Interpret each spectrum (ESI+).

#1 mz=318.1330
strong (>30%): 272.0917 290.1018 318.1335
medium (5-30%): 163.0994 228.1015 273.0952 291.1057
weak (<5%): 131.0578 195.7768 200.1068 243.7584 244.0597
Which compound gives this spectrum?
Ion C17H20NO5+, likely [M+H]+ of C17H19NO5; structure open. Confidence 0.88. tR 2.4 min.
Annotated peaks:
  318.1335 = precursor
  290.1018 = C15H16NO5+ (C2H4 lost)
  272.0917 = C15H14NO4+ (C2H6O lost)
  228.1015 = C14H14NO2+ (C3H6O3 lost)
  163.0994 = C10H13NO+•

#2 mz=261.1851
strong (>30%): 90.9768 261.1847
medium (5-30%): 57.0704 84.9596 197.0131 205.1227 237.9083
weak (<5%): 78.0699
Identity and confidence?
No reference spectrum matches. Formula: undetermined. Mass differences fit C4H8 to 205.1227. Fragments with one fitting formula: 57.0704 C4H9+. tR 2.3 min.

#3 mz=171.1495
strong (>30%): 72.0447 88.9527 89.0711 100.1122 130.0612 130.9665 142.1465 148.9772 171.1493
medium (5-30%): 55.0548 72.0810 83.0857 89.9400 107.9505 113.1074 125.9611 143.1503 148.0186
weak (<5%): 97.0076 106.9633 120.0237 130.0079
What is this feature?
Ion C9H19N2O+, likely [M+H]+ of C9H18N2O; structure open. Confidence 0.93. tR 2.4 min.
Chance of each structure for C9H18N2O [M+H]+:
  2-amino-N-cyclohexylpropanamide, CC(N)C(=O)NC1CCCCC1, p=20%
  1-Cyclohexyl-3-ethylurea, CCNC(=O)NC1CCCCC1, p=8%
  none of these, p=72%
Annotated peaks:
  171.1493 = precursor
  113.1074 = C6H13N2+ (C3H6O lost)
  100.1122 = C6H14N+ (C3H5NO lost)
  89.0711 = C3H9N2O+ (C6H10 lost)
  83.0857 = C6H11+ (C3H8N2O lost)
  72.0810 = C4H10N+ (C5H9NO lost)
  72.0447 = C3H6NO+ (C6H13N lost)
  55.0548 = C4H7+

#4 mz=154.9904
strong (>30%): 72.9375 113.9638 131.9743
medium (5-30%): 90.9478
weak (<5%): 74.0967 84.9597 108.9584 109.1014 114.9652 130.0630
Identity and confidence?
Likely inorganic or metal-containing ion. Confidence 0.80. tR 2.4 min.

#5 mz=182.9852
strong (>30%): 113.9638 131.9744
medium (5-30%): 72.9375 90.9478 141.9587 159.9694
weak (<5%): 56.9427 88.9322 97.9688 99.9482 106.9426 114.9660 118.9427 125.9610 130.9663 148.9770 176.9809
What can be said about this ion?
Likely inorganic or metal-containing ion. Confidence 0.80. tR 2.4 min.

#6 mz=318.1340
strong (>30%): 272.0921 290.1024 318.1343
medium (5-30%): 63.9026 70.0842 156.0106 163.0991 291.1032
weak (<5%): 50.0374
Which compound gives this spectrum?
Ion C17H20NO5+, likely [M+H]+ of C17H19NO5; structure open. Confidence 0.86. tR 2.3 min.
Annotated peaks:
  318.1343 = precursor
  290.1024 = C15H16NO5+ (C2H4 lost)
  272.0921 = C15H14NO4+ (C2H6O lost)
  163.0991 = C10H13NO+•

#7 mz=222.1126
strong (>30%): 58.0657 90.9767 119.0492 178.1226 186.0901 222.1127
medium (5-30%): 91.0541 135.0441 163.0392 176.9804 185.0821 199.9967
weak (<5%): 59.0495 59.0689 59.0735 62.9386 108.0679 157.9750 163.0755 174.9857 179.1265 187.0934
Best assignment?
The ion is C12H16NO3+. Confidence 1.00. tR 2.5 min.
Chance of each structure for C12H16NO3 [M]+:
  C[N+](C)(C)CC(=O)c1ccc(C(=O)O)cc1 (in silico), p=9%
  C[N+](C)(C)C(C(=O)O)C(=O)c1ccccc1 (in silico), p=7%
  none of these, p=84%
Annotated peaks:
  222.1127 = precursor
  178.1226 = C11H16NO+ (CO2 lost)
  163.0392 = C9H7O3+ (C3H9N lost)
  135.0441 = C8H7O2+ (C4H9NO lost)
  119.0492 = C8H7O+
  91.0541 = C7H7+
  58.0657 = C3H8N+

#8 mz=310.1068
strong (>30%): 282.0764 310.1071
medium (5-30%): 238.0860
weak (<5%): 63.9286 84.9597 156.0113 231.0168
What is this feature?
Ion C18H16NO4+, likely [M+H]+ of C18H15NO4; structure open. This scan alone may not settle the call. Confidence 0.75. tR 2.3 min.
Annotated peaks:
  310.1071 = precursor
  282.0764 = C16H12NO4+ (C2H4 lost)
  238.0860 = C15H12NO2+ (C3H4O2 lost)

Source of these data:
Mass spectrometer: Q Exactive
Preparation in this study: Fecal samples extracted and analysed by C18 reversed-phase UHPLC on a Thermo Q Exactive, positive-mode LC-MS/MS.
Sample metadata: material: standard mix; run type: standard
Dataset: ONR MouseStudy
Tags: Sleep Disruption
